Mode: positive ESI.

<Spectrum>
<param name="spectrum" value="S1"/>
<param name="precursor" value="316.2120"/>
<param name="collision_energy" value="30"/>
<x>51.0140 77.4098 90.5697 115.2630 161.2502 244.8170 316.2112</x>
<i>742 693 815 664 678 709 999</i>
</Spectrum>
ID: Composition C16H30NO5+; not identified further. This scan alone may not settle the call. Some main peaks are unassigned, so the spectrum may be mixed. Elutes at 9.6 min.

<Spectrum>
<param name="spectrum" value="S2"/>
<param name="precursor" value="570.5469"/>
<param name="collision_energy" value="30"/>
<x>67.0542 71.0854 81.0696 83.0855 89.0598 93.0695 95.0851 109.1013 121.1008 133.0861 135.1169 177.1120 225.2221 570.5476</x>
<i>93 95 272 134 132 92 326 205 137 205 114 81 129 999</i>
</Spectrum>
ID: Low-mass fragments fit 135.1169 C10H15+, 133.0861 C6H13O3+, 121.1008 C9H13+, 109.1013 C8H13+, 95.0851 C7H11+, 93.0695 C7H9+, 89.0598 C4H9O2+, 83.0855 C6H11+, 81.0696 C6H9+, 71.0854 C5H11+, 67.0542 C5H7+. Commonly read as 133.0861 (polyethylene glycol unit), 89.0598 (polyethylene glycol unit), though other structures fit. Elutes at 9.7 min.

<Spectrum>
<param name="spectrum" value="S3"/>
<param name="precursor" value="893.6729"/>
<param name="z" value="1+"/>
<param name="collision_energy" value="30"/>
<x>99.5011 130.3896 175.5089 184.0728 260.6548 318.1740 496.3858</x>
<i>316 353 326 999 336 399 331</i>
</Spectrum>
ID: Ion formula probably C51H94N2O8P+. Elutes at 9.6 min.
Peaks: m/z 496.3858 C28H52N2O5+• | m/z 184.0728 C5H15NO4P+

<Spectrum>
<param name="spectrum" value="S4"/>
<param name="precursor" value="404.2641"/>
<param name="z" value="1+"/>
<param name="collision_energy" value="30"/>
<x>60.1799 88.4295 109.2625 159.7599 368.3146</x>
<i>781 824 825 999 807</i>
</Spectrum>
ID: Ion formula probably C20H38NO7+. This scan alone may not settle the call. Some main peaks are unassigned, so the spectrum may be mixed. Elutes at 9.6 min.

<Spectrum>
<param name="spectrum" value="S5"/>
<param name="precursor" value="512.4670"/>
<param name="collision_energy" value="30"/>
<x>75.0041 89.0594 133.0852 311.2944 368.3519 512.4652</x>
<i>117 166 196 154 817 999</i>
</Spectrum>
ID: Ion formula probably C31H62NO4+. This scan alone may not settle the call. Estimated probability 0.75. Elutes at 9.6 min.
Peaks: m/z 512.4652 precursor | m/z 368.3519 C23H46NO2+ (C8H16O2 lost) | m/z 311.2944 C20H39O2+

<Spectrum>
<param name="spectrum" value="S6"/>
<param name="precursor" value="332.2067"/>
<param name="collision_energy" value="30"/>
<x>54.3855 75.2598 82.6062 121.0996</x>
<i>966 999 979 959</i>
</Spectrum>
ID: Composition C16H30NO6+; not identified further. This scan alone may not settle the call. Some main peaks are unassigned, so the spectrum may be mixed. The spectrum may be mixed. Elutes at 9.6 min.

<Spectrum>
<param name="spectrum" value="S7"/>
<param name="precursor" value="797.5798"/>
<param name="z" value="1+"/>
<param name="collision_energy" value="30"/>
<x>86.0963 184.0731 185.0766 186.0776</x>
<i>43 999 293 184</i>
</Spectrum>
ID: Probably PC 36:5, C44H78NO8P, as [M+NH4]+. Estimated probability 0.75. Elutes at 9.6 min.
Peaks: m/z 184.0731 C5H15NO4P+ | m/z 86.0963 C5H12N+

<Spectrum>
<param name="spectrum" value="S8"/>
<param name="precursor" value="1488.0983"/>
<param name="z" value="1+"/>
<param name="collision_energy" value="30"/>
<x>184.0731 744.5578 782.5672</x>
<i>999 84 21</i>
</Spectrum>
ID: Ion formula probably C82H157N2O16P2+. Elutes at 9.6 min.
Peaks: m/z 184.0731 C5H15NO4P+

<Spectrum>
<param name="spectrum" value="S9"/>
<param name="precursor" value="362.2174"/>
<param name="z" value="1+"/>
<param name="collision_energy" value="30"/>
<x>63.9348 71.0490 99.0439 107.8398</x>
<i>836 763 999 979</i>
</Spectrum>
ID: Ion formula probably C17H32NO7+. This scan alone may not settle the call. Some main peaks are unassigned, so the spectrum may be mixed. Elutes at 9.6 min.

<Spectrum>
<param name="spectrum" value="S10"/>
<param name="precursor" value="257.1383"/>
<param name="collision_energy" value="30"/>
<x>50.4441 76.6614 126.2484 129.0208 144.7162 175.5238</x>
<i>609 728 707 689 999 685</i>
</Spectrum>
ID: Ion formula probably C13H21O5+. This ion alone may not settle the call. Some main peaks are unassigned, so the spectrum may be mixed. Elutes at 9.6 min.

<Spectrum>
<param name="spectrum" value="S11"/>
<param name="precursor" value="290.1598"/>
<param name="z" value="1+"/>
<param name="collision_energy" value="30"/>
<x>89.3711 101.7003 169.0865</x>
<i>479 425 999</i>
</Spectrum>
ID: Composition C13H24NO6+; not identified further. This scan alone may not settle the call. Estimated probability 0.94. Elutes at 9.7 min.
Chance of each structure for C13H23NO6 [M+H]+: diethyl 2-[(2S)-4-methyl-1-nitropentan-2-yl]propanedioate, CCOC(=O)C(C(=O)OCC)C(CC(C)C)C[N+](=O)[O-], p=0.21 | other, p=0.79
Peaks: m/z 169.0865 C9H13O3+ (C4H11NO3 lost)

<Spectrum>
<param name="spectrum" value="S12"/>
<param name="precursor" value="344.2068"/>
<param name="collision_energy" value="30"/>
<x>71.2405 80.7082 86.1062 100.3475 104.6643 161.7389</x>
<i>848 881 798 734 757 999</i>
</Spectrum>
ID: Ion formula probably C17H30NO6+. This ion alone may not settle the call. Some main peaks are unassigned, so the spectrum may be mixed. Elutes at 9.6 min.

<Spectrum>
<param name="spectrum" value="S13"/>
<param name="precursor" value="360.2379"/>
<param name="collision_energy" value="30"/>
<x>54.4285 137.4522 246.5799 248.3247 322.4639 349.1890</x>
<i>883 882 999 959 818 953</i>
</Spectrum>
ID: Ion formula probably C18H34NO6+. This scan alone may not settle the call. Some main peaks are unassigned, so the spectrum may be mixed. The spectrum may be mixed. Elutes at 9.6 min.

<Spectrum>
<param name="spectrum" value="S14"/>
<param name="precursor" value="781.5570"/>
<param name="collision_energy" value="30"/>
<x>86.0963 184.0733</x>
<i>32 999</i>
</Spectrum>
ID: [M+H]+ of PC 36:5, C44H78NO8P. The selected precursor is its M+1 isotope peak. Estimated probability 0.90. Elutes at 9.7 min.

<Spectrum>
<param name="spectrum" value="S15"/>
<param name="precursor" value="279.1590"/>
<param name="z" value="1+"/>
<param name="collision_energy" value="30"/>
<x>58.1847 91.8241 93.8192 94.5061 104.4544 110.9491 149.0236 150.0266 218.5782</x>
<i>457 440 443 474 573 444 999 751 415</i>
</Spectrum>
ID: Ion formula probably C16H23O4+. Some main peaks are unassigned, so the spectrum may be mixed. Elutes at 9.6 min.

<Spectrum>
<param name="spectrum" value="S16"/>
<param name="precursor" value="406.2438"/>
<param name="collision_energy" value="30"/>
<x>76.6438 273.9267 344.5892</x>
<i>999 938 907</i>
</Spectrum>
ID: Ion formula probably C19H36NO8+. This scan alone may not settle the call. Some main peaks are unassigned, so the spectrum may be mixed. Elutes at 9.6 min.

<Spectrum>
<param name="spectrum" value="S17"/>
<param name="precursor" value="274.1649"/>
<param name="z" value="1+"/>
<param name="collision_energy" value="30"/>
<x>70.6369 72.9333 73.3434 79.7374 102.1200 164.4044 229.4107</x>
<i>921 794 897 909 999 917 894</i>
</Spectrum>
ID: Composition C13H24NO5+; not identified further. This scan alone may not settle the call. Some main peaks are unassigned, so the spectrum may be mixed. Elutes at 9.6 min.

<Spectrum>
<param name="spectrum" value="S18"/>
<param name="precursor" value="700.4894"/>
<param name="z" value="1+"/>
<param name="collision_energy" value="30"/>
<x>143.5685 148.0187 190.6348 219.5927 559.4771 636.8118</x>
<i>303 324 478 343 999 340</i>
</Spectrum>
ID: Composition C38H71NO8P+; not identified further. This scan alone may not settle the call. Some main peaks are unassigned, so the spectrum may be mixed. Elutes at 9.6 min.

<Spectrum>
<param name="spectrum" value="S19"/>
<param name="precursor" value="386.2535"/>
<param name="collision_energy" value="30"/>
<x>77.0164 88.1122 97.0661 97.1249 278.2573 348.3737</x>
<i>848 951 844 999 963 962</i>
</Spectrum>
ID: Ion formula probably C20H36NO6+. This ion alone may not settle the call. Some main peaks are unassigned, so the spectrum may be mixed. Elutes at 9.6 min.

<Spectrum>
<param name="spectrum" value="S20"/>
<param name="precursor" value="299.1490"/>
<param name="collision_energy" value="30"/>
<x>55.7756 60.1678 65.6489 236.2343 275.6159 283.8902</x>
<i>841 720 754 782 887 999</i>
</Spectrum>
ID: Ion formula probably C15H23O6+. This ion alone may not settle the call. Some main peaks are unassigned, so the spectrum may be mixed. The spectrum may be mixed. Elutes at 9.6 min.

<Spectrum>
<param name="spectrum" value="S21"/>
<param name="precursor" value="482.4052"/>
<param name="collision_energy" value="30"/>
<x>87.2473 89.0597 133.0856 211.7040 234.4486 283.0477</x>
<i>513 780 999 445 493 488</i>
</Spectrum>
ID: Composition C25H56NO7+; not identified further. This scan alone may not settle the call. Some main peaks are unassigned, so the spectrum may be mixed. Elutes at 9.6 min.

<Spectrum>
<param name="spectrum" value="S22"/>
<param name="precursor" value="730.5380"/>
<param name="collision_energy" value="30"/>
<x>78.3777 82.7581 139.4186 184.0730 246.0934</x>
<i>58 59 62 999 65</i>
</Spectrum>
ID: Likely formula C40H76NO8P ([M+H]+, ion C40H77NO8P+). This scan alone may not settle the call. Estimated probability 0.87. Elutes at 9.6 min.
Peaks: m/z 184.0730 C5H15NO4P+

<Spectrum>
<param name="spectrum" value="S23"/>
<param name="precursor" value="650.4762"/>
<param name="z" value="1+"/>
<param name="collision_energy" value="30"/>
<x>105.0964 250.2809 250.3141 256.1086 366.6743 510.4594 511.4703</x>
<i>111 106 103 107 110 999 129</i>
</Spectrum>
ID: Composition C34H69NO8P+; not identified further. This scan alone may not settle the call. Elutes at 9.6 min.

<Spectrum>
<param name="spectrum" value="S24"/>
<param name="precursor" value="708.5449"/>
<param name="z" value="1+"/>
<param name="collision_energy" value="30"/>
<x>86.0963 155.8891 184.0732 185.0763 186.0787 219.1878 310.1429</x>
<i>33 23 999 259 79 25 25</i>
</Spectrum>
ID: Probably PC 30:0, C38H76NO8P, as [M+H]+. The selected precursor is its M+2 isotope peak. Estimated probability 0.85. Elutes at 9.6 min.

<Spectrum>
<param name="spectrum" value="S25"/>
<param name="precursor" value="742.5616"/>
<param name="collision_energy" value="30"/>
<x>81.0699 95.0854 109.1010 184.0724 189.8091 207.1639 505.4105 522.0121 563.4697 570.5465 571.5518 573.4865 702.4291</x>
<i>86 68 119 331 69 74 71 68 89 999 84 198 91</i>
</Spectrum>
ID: Low-mass fragments fit 109.1010 C8H13+, 95.0854 C7H11+, 81.0699 C6H9+. Elutes at 9.7 min.

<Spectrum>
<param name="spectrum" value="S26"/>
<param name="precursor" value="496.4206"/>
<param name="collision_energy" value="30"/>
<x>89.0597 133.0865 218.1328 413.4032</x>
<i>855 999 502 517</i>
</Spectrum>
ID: Likely formula C26H54O7 ([M+NH4]+, ion C26H58NO7+). This scan alone may not settle the call. Estimated probability 0.85. Elutes at 9.6 min.
Chance of each structure for C26H54O7 [M+NH4]+: 3,6,9,12,15,18-Hexaoxadotriacontan-1-ol, CCCCCCCCCCCCCCOCCOCCOCCOCCOCCOCCO, p=0.28 | CCCCCCCCCCCCC(C)OCCOCCOCCOCCOCCOCCO (in silico), p=0.05 | other, p=0.67

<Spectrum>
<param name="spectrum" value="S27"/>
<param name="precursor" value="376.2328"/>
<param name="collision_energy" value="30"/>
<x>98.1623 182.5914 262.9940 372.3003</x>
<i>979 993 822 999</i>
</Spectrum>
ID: Ion formula probably C18H34NO7+. This scan alone may not settle the call. Some main peaks are unassigned, so the spectrum may be mixed. Elutes at 9.6 min.

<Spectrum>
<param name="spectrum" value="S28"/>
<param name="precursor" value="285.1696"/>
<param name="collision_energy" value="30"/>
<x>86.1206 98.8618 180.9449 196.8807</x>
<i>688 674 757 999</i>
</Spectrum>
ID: Ion formula probably C15H25O5+. This ion alone may not settle the call. Some main peaks are unassigned, so the spectrum may be mixed. Elutes at 9.6 min.

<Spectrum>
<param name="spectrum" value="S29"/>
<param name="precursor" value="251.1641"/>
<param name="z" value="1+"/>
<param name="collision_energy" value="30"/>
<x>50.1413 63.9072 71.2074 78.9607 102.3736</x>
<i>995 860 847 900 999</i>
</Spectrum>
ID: Ion formula probably C15H23O3+. This scan alone may not settle the call. Some main peaks are unassigned, so the spectrum may be mixed. Elutes at 9.6 min.

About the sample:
MS platform: Thermo Orbitrap ID-X Tribrid
Study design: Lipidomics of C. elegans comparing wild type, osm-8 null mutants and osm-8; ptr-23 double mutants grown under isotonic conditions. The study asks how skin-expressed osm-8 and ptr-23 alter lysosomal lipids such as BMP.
Method: positive mode lipidomics, C18
Run type: pooled QC
Sample: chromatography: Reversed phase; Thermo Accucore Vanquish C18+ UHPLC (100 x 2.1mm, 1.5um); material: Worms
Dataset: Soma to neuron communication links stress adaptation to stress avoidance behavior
